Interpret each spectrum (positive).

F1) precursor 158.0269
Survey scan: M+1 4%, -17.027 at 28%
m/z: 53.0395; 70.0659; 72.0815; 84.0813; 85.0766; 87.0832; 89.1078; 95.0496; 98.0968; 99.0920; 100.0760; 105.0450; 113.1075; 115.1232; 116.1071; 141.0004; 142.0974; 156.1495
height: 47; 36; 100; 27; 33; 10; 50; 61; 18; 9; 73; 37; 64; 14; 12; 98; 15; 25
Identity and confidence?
Ion formula C6H8NO2S+; adduct and structure open. Some main peaks are unassigned, so the spectrum may be mixed. RT 16.7 min. Energy setting: 30.

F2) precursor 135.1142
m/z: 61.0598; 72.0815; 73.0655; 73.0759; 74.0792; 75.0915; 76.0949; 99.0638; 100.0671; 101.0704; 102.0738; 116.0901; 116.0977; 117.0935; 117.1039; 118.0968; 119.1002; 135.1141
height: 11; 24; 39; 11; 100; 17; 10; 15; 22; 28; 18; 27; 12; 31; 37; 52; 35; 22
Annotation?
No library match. No confident formula. Mass differences fit H2O to 117.1039. Fragments with one fitting formula: 75.0915 C3H11N2+, 73.0759 C3H9N2+, 73.0655 C4H9O+, 72.0815 C4H10N+. The spectrum may be mixed. RT 16.8 min. Energy setting: 30.

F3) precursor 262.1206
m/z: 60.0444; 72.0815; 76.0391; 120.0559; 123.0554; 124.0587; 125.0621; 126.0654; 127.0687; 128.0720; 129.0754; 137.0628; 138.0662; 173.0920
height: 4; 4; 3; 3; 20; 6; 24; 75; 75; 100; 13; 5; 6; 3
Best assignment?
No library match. No confident formula. Fragments with one fitting formula: 123.0554 C6H7N2O+. RT 16.6 min. Energy setting: 30.

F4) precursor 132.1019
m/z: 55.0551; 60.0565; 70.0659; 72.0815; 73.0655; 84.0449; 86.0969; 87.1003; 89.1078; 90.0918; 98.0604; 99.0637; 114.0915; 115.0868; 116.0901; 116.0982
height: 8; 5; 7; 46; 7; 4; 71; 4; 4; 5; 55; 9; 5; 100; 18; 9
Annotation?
Ion C6H14NO2+, likely [M+H]+ of C6H13NO2; structure open. Class: Carboxylic acids and derivatives. The spectrum may be mixed. RT 16.8 min. Energy setting: 30.
Fragment ions: 55.0551 C4H7+ | 70.0659 C4H8N+ | 72.0815 C4H10N+ | 73.0655 C4H9O+ | 84.0449 C4H6NO+ | 86.0969 C5H12N+ | 90.0918 C4H12NO+ | 98.0604 C5H8NO+ | 114.0915 C6H12NO+

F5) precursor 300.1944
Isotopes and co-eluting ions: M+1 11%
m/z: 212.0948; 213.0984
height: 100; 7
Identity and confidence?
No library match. No confident formula. RT 17.3 min. Energy setting: 30.

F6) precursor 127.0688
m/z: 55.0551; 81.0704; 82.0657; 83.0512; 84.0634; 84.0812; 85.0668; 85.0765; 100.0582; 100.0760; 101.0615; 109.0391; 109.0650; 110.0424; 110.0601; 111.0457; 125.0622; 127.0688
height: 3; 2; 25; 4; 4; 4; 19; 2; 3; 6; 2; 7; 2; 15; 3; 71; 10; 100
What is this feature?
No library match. No confident formula. Mass differences fit NH3 to 110.0424. RT 16.7 min. Energy setting: 30.

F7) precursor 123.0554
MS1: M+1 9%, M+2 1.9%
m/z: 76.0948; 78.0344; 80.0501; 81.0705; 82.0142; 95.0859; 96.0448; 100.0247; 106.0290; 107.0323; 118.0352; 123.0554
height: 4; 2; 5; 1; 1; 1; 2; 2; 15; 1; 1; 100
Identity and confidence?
[M+H]+ of C6H6N2O, probably Nicotinamide, NC(=O)c1cccnc1. RT 16.7 min. Energy setting: 30.
Candidates for C6H6N2O [M+H]+, with the chance of each: Nicotinamide, NC(=O)c1cccnc1, p=0.71 | 4H-pyridine-4-carboxamide, NC(=O)C1C=C=NC=C1, p=0.09 | 2-amino-4-iminocyclohexa-2,5-dien-1-one, N=C1C=CC(=O)C(N)=C1, p=0.06 | 3-amino-4-iminocyclohexa-2,5-dien-1-one, N=C1C=CC(=O)C=C1N, p=0.04 | none of these, p=0.10
Fragment ions: 78.0344 C5H4N+ | 80.0501 C5H6N+ | 96.0448 C5H6NO+ | 106.0290 C6H4NO+ | 123.0554 C6H7N2O+ (precursor)

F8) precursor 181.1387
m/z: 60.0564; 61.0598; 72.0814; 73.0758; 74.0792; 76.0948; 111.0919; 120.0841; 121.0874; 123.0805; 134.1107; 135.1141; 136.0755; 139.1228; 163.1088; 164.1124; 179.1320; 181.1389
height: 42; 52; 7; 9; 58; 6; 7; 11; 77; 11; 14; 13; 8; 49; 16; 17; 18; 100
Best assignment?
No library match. No confident formula. Mass differences fit NH3 to 164.1124. RT 16.9 min. Energy setting: 30.

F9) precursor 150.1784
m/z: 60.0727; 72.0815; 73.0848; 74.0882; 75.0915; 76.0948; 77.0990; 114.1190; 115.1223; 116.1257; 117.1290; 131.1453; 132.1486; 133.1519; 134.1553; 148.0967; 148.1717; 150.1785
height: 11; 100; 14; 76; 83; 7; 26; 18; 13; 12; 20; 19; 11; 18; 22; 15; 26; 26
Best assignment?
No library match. No confident formula. Mass differences fit NH3 to 133.1519. RT 17.2 min. Energy setting: 30.

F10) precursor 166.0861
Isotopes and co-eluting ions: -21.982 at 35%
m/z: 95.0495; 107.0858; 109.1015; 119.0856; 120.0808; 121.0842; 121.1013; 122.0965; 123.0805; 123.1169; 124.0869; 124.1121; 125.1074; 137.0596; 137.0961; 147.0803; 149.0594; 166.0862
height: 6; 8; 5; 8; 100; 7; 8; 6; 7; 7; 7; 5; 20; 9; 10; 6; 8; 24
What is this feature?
[M+H]+ of C9H11NO2, probably Phenylalanine, NC(Cc1ccccc1)C(=O)O. Class: Carboxylic acids and derivatives. RT 17.2 min. Energy setting: 30.
Candidates for C9H11NO2 [M+H]+, with the chance of each: Phenylalanine, NC(Cc1ccccc1)C(=O)O, p=0.88 | none of these, p=0.12
Fragment ions: 95.0495 C6H7O+ | 107.0858 C8H11+ | 120.0808 C8H10N+ phenylalanine immonium | 122.0965 C8H12N+ | 123.0805 C8H11O+ | 137.0596 C8H9O2+ | 149.0594 C9H9O2+ | 166.0862 C9H12NO2+ (precursor)

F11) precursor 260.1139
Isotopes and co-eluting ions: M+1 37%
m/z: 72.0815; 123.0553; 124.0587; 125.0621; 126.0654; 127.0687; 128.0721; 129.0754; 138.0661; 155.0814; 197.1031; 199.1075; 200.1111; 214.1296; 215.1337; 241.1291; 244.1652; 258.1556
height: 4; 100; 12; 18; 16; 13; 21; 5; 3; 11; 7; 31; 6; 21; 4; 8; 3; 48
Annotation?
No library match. No confident formula. Mass differences fit C5H8O4 to 128.0721. Fragments with one fitting formula: 123.0553 C6H7N2O+. RT 16.7 min. Energy setting: 30.

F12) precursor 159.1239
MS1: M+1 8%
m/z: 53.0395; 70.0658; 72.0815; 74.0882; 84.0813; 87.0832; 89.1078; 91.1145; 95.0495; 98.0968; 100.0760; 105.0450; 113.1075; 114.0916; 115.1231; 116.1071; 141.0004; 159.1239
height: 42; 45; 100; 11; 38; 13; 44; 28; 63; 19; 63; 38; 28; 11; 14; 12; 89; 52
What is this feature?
Ion C6H15N4O+, likely [M+H]+ of C6H14N4O; structure open. RT 16.8 min. Energy setting: 30.

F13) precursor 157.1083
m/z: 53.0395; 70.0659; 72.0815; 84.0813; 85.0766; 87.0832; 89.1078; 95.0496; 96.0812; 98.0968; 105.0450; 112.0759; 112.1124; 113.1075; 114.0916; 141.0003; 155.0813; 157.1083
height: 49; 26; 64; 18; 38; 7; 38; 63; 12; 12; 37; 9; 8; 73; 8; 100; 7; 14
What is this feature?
Tentative composition C6H13N4O+. This ion alone may not settle the call. RT 17.1 min. Energy setting: 30.

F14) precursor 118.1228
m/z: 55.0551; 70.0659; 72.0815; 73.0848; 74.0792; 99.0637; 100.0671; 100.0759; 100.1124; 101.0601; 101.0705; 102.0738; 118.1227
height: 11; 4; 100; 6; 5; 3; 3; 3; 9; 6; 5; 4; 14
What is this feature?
Ion C6H16NO+, likely [M+H]+ of C6H15NO; structure open. A better scan would help confirm this. The spectrum may be mixed. RT 16.7 min. Energy setting: 30.
Candidates for C6H15NO [M+H]+, with the chance of each: N,N-Diethylethanolamine, CCN(CC)CCO, p=0.37 | none of these, p=0.63
Fragment ions: 55.0551 C4H7+ | 72.0815 C4H10N+ | 100.1124 C6H14N+ | 118.1227 C6H16NO+ (precursor)

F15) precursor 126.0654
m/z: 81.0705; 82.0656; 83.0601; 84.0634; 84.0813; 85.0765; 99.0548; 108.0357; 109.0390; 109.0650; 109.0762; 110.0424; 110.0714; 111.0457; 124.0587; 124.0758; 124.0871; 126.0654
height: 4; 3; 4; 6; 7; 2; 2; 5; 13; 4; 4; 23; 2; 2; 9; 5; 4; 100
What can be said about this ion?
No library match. No confident formula. Mass differences fit NH3 to 109.0390, HNCO to 83.0601. Fragments with one fitting formula: 110.0714 C5H8N3+, 99.0548 C4H7N2O+, 83.0601 C4H7N2+, 82.0656 C5H8N+. RT 16.7 min. Energy setting: 30.

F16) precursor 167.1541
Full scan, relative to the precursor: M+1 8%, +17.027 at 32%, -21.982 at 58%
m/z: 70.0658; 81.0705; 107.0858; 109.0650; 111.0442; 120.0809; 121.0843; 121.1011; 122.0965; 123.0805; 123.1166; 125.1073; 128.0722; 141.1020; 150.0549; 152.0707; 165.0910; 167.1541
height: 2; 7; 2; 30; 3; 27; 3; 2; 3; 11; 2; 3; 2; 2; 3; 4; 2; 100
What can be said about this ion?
Ion formula C10H19N2+; adduct and structure open. This ion alone may not settle the call. RT 16.8 min. Energy setting: 30.

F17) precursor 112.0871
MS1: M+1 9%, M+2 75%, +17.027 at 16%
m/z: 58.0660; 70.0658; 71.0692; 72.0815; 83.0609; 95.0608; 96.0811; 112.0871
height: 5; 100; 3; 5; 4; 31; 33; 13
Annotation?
Tentative composition C5H10N3+. This ion alone may not settle the call. RT 16.9 min. Energy setting: 30.
Fragment ions: 58.0660 C3H8N+ | 70.0658 C4H8N+ | 72.0815 C4H10N+ | 95.0608 C5H7N2+ | 112.0871 C5H10N3+ (precursor)

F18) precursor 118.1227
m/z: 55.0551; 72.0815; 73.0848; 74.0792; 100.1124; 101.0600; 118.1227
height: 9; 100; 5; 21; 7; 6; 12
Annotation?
Tentatively N,N-Diethylethanolamine, CCN(CC)CCO (C6H15NO, [M+H]+). Class: Organonitrogen compounds. The spectrum may be mixed. RT 17.3 min. Energy setting: 30.
Candidates for C6H15NO [M+H]+, with the chance of each: N,N-Diethylethanolamine, CCN(CC)CCO, p=0.61 | none of these, p=0.39
Fragment ions: 55.0551 C4H7+ | 72.0815 C4H10N+ | 100.1124 C6H14N+ | 118.1227 C6H16NO+ (precursor)

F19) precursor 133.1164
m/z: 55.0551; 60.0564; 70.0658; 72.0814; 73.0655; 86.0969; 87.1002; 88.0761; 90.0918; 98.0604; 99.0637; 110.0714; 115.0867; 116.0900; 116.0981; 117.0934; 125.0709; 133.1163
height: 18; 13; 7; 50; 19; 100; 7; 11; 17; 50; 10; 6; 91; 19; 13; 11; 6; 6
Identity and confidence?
Ion C5H14N3O+, likely [M+H]+ of C5H13N3O; structure open. What was isolated is the M+1 isotope of that ion. The spectrum may be mixed. RT 16.6 min. Energy setting: 30.

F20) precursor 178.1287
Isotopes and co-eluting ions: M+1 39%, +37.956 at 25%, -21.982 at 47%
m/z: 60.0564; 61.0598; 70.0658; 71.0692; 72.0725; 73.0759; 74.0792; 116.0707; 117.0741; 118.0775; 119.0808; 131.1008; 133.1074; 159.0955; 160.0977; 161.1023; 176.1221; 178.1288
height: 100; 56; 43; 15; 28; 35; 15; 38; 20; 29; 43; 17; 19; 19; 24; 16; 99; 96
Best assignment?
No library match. No confident formula. Mass differences fit NH3 to 161.1023, CH3NO to 133.1074. Fragments with one fitting formula: 73.0759 C3H9N2+. RT 16.9 min. Energy setting: 30.

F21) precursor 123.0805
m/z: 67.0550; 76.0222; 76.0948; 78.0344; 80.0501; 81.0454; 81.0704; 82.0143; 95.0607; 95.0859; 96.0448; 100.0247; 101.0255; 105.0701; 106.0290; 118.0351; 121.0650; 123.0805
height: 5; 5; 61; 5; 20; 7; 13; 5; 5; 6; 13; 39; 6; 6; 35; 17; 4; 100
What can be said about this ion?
Tentative composition C8H11O+. The call may need more than this one scan. The spectrum may be mixed. RT 17.3 min. Energy setting: 30.

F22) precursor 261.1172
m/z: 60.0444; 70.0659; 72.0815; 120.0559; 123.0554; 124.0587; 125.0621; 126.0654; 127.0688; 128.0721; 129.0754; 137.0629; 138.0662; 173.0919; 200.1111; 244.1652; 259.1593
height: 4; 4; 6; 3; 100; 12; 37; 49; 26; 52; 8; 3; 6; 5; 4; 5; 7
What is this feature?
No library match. No confident formula. RT 16.6 min. Energy setting: 30.

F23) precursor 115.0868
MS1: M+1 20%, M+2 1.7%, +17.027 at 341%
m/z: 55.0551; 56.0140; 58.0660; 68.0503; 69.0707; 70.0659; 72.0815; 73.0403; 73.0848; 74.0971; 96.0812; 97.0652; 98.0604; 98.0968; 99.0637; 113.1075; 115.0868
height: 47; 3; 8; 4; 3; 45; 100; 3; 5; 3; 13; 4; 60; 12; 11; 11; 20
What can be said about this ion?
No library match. No confident formula. Mass differences fit NH3 to 98.0604, HNCO to 72.0815, CH3NO to 70.0659. Fragments with one fitting formula: 98.0604 C5H8NO+, 72.0815 C4H10N+, 70.0659 C4H8N+. RT 16.6 min. Energy setting: 30.

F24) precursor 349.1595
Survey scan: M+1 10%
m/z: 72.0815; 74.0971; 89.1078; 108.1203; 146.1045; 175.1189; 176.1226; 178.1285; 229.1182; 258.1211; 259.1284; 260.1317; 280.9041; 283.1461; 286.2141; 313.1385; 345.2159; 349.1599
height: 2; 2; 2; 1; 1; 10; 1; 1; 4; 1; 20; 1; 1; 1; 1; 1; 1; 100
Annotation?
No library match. No confident formula. Fragments with one fitting formula: 89.1078 C4H13N2+, 74.0971 C4H12N+, 72.0815 C4H10N+. RT 17.1 min. Energy setting: 30.

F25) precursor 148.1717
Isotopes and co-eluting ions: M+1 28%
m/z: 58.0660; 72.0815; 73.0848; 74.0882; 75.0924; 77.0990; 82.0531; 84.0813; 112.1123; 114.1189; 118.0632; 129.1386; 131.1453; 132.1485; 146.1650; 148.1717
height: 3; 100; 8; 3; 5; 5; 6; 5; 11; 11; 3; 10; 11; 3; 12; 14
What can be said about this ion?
[M+H]+ of C7H19N3, probably spermidine, NCCCCNCCCN. Class: Organonitrogen compounds. What was isolated is the M+2 isotope of that ion. RT 17.4 min. Energy setting: 30.

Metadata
Sample origin: Mus musculus gut microbiota
Mass spectrometer: Thermo Q Exactive Orbitrap
Method: HILIC positive mode
Dose: 4 g/L
Time: 24 h
Treatment: 13C-inulin
Material: culture medium of fecal microbiota
Sample metadata: chromatography: HILIC; SeQuant ZIC-HILIC (150 x 2.1mm, 5um)
Data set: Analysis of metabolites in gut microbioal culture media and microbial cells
